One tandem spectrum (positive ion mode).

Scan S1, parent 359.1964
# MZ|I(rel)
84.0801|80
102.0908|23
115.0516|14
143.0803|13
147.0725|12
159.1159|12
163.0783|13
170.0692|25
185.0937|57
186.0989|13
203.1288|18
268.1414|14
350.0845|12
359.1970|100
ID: Likely formula C20H26N2O4 ([M+H]+, ion C20H27N2O4+). Eluted at 243 s.

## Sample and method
Source: Homo sapiens
Instrument: maXis 4G
Preparation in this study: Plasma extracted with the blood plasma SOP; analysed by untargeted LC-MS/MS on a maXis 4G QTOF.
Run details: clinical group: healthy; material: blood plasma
Data set: Nobel twin study blood plasma
